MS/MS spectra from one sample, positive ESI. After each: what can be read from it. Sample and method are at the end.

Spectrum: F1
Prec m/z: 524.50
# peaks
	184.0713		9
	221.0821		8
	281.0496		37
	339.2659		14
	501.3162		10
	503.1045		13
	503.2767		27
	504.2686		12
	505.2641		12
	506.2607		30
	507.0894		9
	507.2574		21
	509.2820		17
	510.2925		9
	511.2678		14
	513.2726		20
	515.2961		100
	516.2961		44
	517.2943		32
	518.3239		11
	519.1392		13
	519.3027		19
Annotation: Reads as siloxane background ion. This scan alone may not settle the call. RT = 15.6 min

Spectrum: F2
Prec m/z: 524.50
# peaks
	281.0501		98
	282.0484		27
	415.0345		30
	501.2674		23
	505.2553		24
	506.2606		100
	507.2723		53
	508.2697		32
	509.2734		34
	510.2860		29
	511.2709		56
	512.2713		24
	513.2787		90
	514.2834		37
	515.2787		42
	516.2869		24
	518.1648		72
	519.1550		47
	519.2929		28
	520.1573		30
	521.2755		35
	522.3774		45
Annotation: Reads as siloxane background ion. This scan alone may not settle the call. RT = 15.4 min

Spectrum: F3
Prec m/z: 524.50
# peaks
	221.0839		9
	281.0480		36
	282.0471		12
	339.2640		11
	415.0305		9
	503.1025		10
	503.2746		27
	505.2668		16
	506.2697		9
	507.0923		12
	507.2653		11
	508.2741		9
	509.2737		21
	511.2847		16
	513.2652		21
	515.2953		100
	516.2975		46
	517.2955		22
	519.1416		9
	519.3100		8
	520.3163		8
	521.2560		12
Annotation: Reads as siloxane background ion. This scan alone may not settle the call. RT = 15.6 min

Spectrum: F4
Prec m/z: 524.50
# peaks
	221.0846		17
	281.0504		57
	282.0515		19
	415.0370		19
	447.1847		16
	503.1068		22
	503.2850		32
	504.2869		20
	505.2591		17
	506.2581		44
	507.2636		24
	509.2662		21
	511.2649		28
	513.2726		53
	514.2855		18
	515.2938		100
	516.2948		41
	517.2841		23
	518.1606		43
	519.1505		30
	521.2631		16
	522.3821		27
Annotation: Reads as siloxane background ion. This scan alone may not settle the call. RT = 15.5 min

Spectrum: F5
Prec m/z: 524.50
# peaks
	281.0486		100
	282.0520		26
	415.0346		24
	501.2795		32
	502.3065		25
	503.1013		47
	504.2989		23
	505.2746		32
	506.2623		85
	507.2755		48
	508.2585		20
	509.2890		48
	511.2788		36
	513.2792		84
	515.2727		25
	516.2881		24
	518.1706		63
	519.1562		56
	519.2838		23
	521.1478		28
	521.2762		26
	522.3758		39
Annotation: Reads as siloxane background ion. This scan alone may not settle the call. RT = 15.4 min

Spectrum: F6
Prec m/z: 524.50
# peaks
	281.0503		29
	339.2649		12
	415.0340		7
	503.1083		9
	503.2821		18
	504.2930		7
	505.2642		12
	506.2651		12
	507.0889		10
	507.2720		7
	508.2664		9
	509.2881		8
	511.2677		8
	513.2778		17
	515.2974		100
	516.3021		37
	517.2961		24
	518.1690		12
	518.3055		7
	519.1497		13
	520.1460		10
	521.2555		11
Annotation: Reads as siloxane background ion. This scan alone may not settle the call. RT = 15.5 min

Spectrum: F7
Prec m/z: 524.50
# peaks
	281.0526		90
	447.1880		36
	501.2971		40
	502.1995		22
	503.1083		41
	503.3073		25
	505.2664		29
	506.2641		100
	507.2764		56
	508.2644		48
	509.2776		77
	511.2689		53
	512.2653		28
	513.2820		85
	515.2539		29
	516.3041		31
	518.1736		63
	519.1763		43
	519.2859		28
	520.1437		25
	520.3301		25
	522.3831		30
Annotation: Reads as siloxane background ion. This scan alone may not settle the call. RT = 15.4 min

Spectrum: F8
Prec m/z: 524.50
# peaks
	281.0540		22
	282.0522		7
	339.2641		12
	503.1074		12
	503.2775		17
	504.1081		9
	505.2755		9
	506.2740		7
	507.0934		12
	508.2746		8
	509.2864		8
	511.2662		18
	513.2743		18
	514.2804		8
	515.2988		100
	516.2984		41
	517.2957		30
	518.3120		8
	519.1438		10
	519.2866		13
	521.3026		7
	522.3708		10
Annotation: Reads as siloxane background ion. This scan alone may not settle the call. RT = 15.6 min

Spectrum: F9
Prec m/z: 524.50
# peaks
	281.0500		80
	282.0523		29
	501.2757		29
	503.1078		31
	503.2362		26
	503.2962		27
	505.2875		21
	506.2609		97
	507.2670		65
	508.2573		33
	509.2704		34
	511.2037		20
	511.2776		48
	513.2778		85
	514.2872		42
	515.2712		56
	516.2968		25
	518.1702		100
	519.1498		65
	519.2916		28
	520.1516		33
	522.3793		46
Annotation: Reads as siloxane background ion. This scan alone may not settle the call. RT = 15.4 min

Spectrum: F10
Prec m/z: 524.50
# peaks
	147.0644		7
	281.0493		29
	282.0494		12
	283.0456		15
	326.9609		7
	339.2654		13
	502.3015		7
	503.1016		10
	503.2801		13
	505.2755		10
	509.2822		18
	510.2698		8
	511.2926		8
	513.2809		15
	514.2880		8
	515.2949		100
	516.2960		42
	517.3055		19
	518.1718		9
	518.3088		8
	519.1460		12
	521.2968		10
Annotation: Reads as siloxane background ion. This scan alone may not settle the call. RT = 15.6 min

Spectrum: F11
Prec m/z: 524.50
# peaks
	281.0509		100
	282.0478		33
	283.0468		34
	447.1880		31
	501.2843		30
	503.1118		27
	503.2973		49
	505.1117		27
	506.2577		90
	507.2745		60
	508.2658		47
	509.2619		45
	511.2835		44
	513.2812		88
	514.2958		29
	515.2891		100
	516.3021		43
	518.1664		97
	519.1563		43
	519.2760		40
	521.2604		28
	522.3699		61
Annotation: Reads as siloxane background ion. This scan alone may not settle the call. RT = 15.4 min

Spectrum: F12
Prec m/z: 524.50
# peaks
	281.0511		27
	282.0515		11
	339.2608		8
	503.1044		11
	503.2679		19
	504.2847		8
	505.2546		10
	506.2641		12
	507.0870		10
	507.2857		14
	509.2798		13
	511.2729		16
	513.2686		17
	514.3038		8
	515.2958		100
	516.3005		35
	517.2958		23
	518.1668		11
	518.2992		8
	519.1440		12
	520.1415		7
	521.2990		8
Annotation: Reads as siloxane background ion. This scan alone may not settle the call. RT = 15.5 min

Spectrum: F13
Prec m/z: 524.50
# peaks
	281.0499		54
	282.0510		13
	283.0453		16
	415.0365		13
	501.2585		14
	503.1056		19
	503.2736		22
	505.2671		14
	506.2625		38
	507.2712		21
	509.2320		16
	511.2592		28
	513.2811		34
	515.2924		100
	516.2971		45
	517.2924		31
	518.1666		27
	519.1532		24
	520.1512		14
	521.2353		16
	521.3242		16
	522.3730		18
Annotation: Reads as siloxane background ion. This scan alone may not settle the call. RT = 15.5 min

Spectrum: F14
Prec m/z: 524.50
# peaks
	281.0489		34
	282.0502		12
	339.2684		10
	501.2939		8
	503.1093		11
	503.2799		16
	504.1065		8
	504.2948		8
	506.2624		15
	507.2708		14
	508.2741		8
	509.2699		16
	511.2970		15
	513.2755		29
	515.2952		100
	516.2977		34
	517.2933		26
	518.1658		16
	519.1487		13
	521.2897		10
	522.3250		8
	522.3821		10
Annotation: Reads as siloxane background ion. This scan alone may not settle the call. RT = 15.5 min

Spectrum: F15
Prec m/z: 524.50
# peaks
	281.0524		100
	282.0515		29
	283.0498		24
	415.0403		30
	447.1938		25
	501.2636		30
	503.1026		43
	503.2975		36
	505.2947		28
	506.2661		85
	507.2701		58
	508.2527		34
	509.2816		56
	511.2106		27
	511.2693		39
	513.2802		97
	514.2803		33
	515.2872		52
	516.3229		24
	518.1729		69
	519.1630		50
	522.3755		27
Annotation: Reads as siloxane background ion. This scan alone may not settle the call. RT = 15.4 min

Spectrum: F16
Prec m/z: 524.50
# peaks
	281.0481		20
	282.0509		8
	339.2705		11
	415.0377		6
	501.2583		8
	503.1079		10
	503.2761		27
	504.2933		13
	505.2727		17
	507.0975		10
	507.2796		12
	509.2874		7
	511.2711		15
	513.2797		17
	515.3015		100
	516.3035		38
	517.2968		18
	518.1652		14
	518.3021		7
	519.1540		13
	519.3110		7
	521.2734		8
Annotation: Reads as siloxane background ion. This scan alone may not settle the call. RT = 15.5 min

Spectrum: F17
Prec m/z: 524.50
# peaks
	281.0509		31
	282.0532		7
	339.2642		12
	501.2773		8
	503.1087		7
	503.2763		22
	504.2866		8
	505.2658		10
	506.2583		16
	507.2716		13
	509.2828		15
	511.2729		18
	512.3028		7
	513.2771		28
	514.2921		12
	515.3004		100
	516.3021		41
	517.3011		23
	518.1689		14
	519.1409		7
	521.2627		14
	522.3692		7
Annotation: Reads as siloxane background ion. This scan alone may not settle the call. RT = 15.5 min

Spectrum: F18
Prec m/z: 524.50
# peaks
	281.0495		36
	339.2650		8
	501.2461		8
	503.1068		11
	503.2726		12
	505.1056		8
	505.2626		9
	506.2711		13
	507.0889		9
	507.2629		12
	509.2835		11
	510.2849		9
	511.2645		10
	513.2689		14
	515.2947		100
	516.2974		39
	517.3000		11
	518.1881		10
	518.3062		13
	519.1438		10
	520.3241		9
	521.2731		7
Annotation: Reads as siloxane background ion. This scan alone may not settle the call. RT = 15.6 min

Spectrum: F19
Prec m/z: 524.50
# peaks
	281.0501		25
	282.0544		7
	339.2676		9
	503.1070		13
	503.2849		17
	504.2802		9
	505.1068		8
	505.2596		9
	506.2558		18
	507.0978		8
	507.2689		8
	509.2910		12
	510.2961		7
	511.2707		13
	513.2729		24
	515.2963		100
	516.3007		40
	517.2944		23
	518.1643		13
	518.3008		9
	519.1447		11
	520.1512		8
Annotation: Reads as siloxane background ion. This scan alone may not settle the call. RT = 15.5 min

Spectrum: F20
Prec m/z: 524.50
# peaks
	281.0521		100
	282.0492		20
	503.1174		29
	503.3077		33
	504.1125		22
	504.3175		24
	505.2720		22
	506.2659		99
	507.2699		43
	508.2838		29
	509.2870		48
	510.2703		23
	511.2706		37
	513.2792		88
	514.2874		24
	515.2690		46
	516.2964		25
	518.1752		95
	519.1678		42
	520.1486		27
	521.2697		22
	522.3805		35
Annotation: Reads as siloxane background ion. This scan alone may not settle the call. RT = 15.4 min

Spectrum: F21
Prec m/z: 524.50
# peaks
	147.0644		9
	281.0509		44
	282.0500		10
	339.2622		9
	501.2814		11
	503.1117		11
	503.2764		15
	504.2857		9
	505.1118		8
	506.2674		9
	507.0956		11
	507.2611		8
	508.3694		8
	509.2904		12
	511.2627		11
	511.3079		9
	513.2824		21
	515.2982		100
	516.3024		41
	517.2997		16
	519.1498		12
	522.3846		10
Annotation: Reads as siloxane background ion. This scan alone may not settle the call. RT = 15.5 min

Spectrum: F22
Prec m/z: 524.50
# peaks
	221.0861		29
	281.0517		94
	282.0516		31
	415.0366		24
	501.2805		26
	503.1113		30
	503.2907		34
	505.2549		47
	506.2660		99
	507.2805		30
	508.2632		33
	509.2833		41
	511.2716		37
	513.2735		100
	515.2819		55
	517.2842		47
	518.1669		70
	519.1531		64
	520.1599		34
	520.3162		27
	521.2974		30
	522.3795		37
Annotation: Reads as siloxane background ion. This scan alone may not settle the call. RT = 15.4 min

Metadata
Sample origin: Homo sapiens
Mass spectrometer: TripleTOF 5600+
Study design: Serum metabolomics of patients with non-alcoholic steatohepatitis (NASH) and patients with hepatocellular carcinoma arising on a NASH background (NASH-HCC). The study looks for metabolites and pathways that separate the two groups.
Sample: material: serum; clinical group: NASH without carcinoma; method: SWATH positive mode
Dataset: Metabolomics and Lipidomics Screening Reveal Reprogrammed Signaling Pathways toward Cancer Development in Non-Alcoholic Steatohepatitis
